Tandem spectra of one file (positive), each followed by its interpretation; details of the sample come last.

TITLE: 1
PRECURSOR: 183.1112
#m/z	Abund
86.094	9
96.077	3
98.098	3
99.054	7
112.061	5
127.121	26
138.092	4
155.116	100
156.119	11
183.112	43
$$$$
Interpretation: Best ion formula, uncertain: C9H15N2O2+. This scan alone may not settle the call. Elutes at 140 s.

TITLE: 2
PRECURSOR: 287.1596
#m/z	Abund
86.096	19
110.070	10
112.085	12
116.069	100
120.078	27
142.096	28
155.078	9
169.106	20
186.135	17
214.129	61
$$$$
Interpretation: Best ion formula, uncertain: C13H23N2O5+. This spectrum alone may not be enough to confirm it. Elutes at 141 s.

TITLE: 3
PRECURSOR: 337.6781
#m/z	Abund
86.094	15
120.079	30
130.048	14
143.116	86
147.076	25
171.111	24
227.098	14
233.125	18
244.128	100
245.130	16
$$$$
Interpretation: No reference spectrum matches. No formula scored well. Elutes at 142 s.

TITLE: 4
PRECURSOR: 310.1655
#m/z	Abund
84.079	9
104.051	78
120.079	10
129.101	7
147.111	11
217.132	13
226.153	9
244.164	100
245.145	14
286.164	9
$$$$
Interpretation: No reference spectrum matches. No formula scored well. Low-mass fragments fit 84.079 C5H10N+. Elutes at 142 s.

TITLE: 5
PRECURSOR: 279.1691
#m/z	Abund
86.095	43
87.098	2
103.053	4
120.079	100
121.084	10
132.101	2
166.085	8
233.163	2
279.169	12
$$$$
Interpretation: Best ion formula, uncertain: C15H23N2O3+. This scan alone may not settle the call. Elutes at 147 s.

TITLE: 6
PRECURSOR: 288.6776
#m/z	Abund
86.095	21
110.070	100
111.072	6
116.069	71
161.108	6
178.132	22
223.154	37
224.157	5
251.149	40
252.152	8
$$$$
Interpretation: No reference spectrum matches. No formula scored well. Low-mass fragments fit 86.095 C5H12N+. Often a marker: 86.095 (leucine or isoleucine immonium); isomers are possible. Elutes at 149 s.

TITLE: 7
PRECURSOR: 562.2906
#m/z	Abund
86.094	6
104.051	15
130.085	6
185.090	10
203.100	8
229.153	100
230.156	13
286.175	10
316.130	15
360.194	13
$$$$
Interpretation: C24H44N5O8S+; most likely C24H43N5O8S as [M+H]+. No structure assigned. Confidence 0.87. Elutes at 151 s.
Peak formulas, by exact mass: m/z 360.194 C16H30N3O4S+ | m/z 316.130 C13H22N3O4S+ | m/z 286.175 C13H24N3O4+

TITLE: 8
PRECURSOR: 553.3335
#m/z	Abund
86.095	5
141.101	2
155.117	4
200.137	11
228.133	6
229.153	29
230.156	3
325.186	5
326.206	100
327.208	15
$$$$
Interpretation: Tentatively CCC(C)C(NC(=O)C(N)CC(N)=O)C(=O)N1CCCC1C(=O)N1CCCC1C(=O)NC(CC(C)C)C(=O)O or a related isomer (C26H44N6O7, [M+H]+). Confidence 0.53. Elutes at 154 s.
Peak formulas, by exact mass: m/z 326.206 C16H28N3O4+ | m/z 325.186 C15H25N4O4+ | m/z 229.153 C11H21N2O3+ | m/z 228.133 C10H18N3O3+
Ranked candidates for C26H44N6O7 [M+H]+: CCC(C)C(NC(=O)C(N)CC(N)=O)C(=O)N1CCCC1C(=O)N1CCCC1C(=O)NC(CC(C)C)C(=O)O, p=0.30 | CCC(C)C(NC(=O)C1CCCN1C(=O)C1CCCN1C(=O)C(NC(=O)C(N)CC(N)=O)C(C)CC)C(=O)O (in silico), p=0.10 | something else, p=0.60

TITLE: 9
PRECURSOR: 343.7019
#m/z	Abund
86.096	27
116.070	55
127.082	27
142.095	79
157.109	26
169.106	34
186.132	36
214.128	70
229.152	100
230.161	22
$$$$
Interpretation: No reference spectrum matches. No formula scored well. Low-mass fragments fit 116.070 C5H10NO2+, 86.096 C5H12N+. Often a marker: 86.096 (leucine or isoleucine immonium); isomers are possible. Elutes at 155 s.

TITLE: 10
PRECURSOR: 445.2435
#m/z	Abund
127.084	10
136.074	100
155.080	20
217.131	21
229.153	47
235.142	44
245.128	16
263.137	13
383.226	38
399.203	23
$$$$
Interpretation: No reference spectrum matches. No formula scored well. Neutral losses: C2H6O to 399.203. Elutes at 167 s.

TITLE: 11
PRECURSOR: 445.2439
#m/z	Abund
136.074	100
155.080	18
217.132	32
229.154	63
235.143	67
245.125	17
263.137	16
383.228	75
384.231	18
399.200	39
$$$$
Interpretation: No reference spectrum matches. No formula scored well. Neutral losses: C2H6O to 399.200. Elutes at 168 s.

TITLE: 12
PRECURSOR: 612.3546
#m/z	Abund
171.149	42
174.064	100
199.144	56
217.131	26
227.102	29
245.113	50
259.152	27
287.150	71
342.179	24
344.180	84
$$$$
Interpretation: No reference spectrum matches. No formula scored well. Elutes at 171 s.

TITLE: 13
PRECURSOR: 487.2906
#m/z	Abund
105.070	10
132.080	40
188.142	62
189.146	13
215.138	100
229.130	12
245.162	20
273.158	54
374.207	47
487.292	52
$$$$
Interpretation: C26H39N4O5+; most likely C26H38N4O5 as [M+H]+. No structure assigned. Confidence 0.76. Elutes at 176 s.
Peak formulas, by exact mass: m/z 487.292 precursor | m/z 374.207 C20H28N3O4+ | m/z 273.158 C16H21N2O2+ | m/z 215.138 C10H19N2O3+ | m/z 188.142 C13H18N+ | m/z 132.080 C9H10N+ | m/z 105.070 C8H9+

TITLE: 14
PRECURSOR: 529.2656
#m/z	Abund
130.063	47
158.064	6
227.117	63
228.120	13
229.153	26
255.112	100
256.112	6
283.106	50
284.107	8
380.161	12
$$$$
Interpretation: Best ion formula, uncertain: C27H37N4O7+. This ion alone may not settle the call. Confidence 0.86. Elutes at 181 s.
Peak formulas, by exact mass: m/z 283.106 C16H15N2O3+ | m/z 255.112 C15H15N2O2+ | m/z 229.153 C11H21N2O3+ | m/z 227.117 C14H15N2O+

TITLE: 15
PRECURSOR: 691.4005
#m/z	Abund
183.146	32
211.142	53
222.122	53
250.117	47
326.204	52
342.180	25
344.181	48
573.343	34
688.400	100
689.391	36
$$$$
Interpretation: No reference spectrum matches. No formula scored well. Elutes at 181 s.

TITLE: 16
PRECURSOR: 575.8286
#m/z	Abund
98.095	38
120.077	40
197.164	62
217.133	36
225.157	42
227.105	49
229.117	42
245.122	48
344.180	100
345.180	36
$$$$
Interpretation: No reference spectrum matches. No formula scored well. Elutes at 182 s.

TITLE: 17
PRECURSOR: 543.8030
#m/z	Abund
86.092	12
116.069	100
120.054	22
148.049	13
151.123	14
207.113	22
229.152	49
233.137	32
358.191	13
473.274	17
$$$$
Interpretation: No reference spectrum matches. No formula scored well. Low-mass fragments fit 151.123 C9H15N2+. Elutes at 183 s.

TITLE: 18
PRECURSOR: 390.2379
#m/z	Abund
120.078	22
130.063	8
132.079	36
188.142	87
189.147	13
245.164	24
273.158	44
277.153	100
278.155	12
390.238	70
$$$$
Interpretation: Best ion formula, uncertain: C21H32N3O4+. Confidence 0.78. Elutes at 183 s.
Peak formulas, by exact mass: m/z 390.238 precursor | m/z 277.153 C15H21N2O3+ | m/z 273.158 C16H21N2O2+ | m/z 245.164 C15H21N2O+ | m/z 188.142 C13H18N+

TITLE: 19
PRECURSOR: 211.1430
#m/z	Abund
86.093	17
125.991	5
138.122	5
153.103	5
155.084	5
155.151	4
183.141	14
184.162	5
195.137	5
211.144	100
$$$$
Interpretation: Best ion formula, uncertain: C11H19N2O2+. This scan alone may not settle the call. Elutes at 184 s.

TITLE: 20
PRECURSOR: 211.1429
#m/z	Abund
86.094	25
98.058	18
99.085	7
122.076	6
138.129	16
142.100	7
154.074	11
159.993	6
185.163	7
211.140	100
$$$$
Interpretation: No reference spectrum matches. No formula scored well. Elutes at 185 s.

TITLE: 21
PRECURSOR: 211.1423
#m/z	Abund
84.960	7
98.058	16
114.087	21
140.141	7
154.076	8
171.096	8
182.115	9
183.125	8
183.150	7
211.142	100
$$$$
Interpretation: Ion formula C11H19N2O2+; adduct and structure open. This scan alone may not settle the call. Elutes at 186 s.

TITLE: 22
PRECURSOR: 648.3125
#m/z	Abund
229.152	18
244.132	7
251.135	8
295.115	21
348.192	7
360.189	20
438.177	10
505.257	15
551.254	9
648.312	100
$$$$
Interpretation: Best ion formula, uncertain: C31H43N7NaO7+. This scan alone may not settle the call. Confidence 0.76. Elutes at 189 s.
Peak formulas, by exact mass: m/z 648.312 precursor | m/z 551.254 C26H36N6NaO6+ (loss of C5H7NO) | m/z 244.132 C15H18NO2+ | m/z 229.152 C9H22N2NaO3+

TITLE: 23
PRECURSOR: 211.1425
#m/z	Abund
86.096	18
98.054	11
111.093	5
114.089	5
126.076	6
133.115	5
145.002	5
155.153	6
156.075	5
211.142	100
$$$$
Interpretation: Ion formula C11H19N2O2+; adduct and structure open. This scan alone may not settle the call. Elutes at 189 s.

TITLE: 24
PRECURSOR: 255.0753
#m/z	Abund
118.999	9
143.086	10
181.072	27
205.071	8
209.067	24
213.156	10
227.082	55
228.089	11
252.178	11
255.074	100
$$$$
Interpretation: Ion formula C14H11N2O3+; adduct and structure open. This scan alone may not settle the call. Elutes at 190 s.

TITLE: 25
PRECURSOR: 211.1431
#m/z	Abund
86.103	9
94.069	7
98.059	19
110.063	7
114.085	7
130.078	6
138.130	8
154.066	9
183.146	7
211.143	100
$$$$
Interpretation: Ion formula C11H19N2O2+; adduct and structure open. This scan alone may not settle the call. Elutes at 191 s.

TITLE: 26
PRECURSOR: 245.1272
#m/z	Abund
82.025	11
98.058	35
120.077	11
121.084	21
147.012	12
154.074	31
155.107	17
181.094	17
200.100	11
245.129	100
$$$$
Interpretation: Best ion formula, uncertain: C14H17N2O2+. Elutes at 192 s.

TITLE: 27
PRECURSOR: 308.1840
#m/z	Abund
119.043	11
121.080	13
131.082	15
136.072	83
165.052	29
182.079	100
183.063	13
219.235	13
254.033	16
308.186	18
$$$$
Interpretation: Likely Tyr-C8:0, CCCCCCCC(=O)NC(Cc1ccc(O)cc1)C(=O)O or a close isomer (C17H25NO4, [M+H]+). This scan alone may not settle the call. Confidence 0.70. Elutes at 194 s.
Peak formulas, by exact mass: m/z 308.186 precursor | m/z 182.079 C9H12NO3+
Ranked candidates for C17H25NO4 [M+H]+: Tyr-C8:0, CCCCCCCC(=O)NC(Cc1ccc(O)cc1)C(=O)O, p=0.38 | CCC(C)CCCC(=O)NC(Cc1ccc(O)cc1)C(=O)O (in silico), p=0.03 | something else, p=0.59

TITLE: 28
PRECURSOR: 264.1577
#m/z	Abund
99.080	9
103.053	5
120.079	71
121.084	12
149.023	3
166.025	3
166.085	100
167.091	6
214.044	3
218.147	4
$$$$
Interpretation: [M+H]+ of C15H21NO3; best candidate, uncertain: Phe-C6:0, CCCCCC(=O)NC(Cc1ccccc1)C(=O)O. Likely class: Carboxylic acids and derivatives. Confidence 0.64. Elutes at 196 s.
Peak formulas, by exact mass: m/z 166.085 C9H12NO2+ (loss of C6H10O) | m/z 103.053 C8H7+ | m/z 99.080 C6H11O+
Ranked candidates for C15H21NO3 [M+H]+: Phe-C6:0, CCCCCC(=O)NC(Cc1ccccc1)C(=O)O, p=0.64 | 2-(4-methylpentanoylamino)-3-phenylpropanoic acid, CC(C)CCC(=O)NC(Cc1ccccc1)C(=O)O, p=0.07 | something else, p=0.29

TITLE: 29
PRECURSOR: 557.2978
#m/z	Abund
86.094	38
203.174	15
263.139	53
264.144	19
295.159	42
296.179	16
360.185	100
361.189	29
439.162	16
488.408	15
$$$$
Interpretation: Best ion formula, uncertain: C29H41N4O7+. This scan alone may not settle the call. Confidence 0.80. Elutes at 202 s.
Peak formulas, by exact mass: m/z 439.162 C24H25NO7+• | m/z 296.179 C11H26N3O6+ | m/z 295.159 C10H23N4O6+ | m/z 263.139 C14H19N2O3+ | m/z 203.174 C10H23N2O2+

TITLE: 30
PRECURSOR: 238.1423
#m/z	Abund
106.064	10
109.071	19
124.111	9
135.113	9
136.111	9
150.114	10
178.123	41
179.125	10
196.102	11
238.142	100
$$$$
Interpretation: Ion formula C13H20NO3+; adduct and structure open. This scan alone may not settle the call. Elutes at 203 s.

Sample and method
Instrument: maXis
Sample metadata: run type: blank; method: C18 reverse phase, positive ESI, maXis Impact HD
Project: HMP cultures full set
